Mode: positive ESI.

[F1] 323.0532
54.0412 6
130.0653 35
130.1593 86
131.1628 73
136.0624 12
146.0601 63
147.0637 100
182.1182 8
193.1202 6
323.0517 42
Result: Tentative composition C13H16KO7+. This ion alone may not settle the call. Much of the strong signal is not assigned to this ion. Observed at 2.2 min. CE 30.

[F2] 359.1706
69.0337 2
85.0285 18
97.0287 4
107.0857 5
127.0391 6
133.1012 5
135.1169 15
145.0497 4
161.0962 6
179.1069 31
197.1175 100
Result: [M+H]+ of C17H26O8; a weak lead is CC1(C)CC(OC2OC(CO)C(O)C(O)C2O)CC2(C)OC(=O)C=C12 or something close to it. Class: Organooxygen compounds. Observed at 2.2 min. CE 30.
Peaks:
85.0285: C4H5O2+
107.0857: C8H11+
127.0391: C6H7O3+
133.1012: C10H13+
135.1169: C10H15+
161.0962: C11H13O+
179.1069: C11H15O2+
197.1175: C11H17O3+
Structure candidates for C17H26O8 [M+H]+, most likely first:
CC1(C)CC(OC2OC(CO)C(O)C(O)C2O)CC2(C)OC(=O)C=C12: 0.62
none of these: 0.38

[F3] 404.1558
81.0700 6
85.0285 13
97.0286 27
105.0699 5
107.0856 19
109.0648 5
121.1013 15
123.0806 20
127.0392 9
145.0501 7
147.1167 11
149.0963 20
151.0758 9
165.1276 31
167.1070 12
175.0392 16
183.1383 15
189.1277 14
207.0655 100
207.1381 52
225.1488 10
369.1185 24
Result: [M+NH4]+ of C17H22O10; a weak lead is Sinapoylhexoside, COc1cc(C=CC(=O)OC2OC(CO)C(O)C(O)C2O)cc(OC)c1O or something close to it. The spectrum may be mixed. Observed at 2.2 min. CE 30.
Peaks:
81.0700: C6H9+
85.0285: C4H5O2+
97.0286: C5H5O2+
105.0699: C8H9+
107.0856: C8H11+
109.0648: C7H9O+
121.1013: C9H13+
123.0806: C8H11O+
127.0392: C6H7O3+
145.0501: C6H9O4+
147.1167: C11H15+
149.0963: C10H13O+
151.0758: C9H11O2+
165.1276: C11H17O+
167.1070: C10H15O2+
175.0392: C10H7O3+
183.1383: C11H19O2+
189.1277: C13H17O+
207.0655: C11H11O4+
207.1381: C13H19O2+
225.1488: C13H21O3+
369.1185: C17H21O9+

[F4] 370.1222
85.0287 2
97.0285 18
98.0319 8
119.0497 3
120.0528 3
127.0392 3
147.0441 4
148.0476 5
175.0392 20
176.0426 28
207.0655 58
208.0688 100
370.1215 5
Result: The ion is C17H21O9+. What was isolated is the M+1 isotope of that ion. Observed at 2.2 min. CE 30.

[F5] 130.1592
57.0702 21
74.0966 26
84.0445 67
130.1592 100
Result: The ion is C8H20N+. Observed at 2.3 min. CE 30.

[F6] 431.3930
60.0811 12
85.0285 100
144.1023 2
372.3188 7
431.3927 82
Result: The ion is C25H52NO4+. What was isolated is the M+1 isotope of that ion. Observed at 2.3 min. CE 30.

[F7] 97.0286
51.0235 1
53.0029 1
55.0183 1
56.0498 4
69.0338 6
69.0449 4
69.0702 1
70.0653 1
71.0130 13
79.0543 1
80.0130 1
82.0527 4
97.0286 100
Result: Ion C5H5O2+, likely [M+H]+ of C5H4O2; structure open. Observed at 2.3 min. CE 30.
Peaks:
51.0235: C4H3+
53.0029: C3HO+
55.0183: C3H3O+
69.0338: C4H5O+
71.0130: C3H3O2+
97.0286: C5H5O2+ precursor
Structure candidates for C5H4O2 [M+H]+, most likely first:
4-Pyrone, O=c1ccocc1: 0.44
C#CC(=O)C=CO (in silico): 0.05
C=COC#CC=O (in silico): 0.03
none of these: 0.48

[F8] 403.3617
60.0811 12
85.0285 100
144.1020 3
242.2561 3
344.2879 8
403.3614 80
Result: Low-mass fragments fit 85.0285 C4H5O2+, 60.0811 C3H10N+. Often a marker: 85.0285 (the acylcarnitine marker); isomers are possible. Observed at 2.4 min. CE 30.

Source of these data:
Sample origin: Arabidopsis thaliana
MS platform: Thermo Q Exactive HF hybrid Orbitrap
Sample metadata: material: plant tissue; method: HILIC amide, positive mode
Project: Arabidopsis Nit1 knockout metabolomics
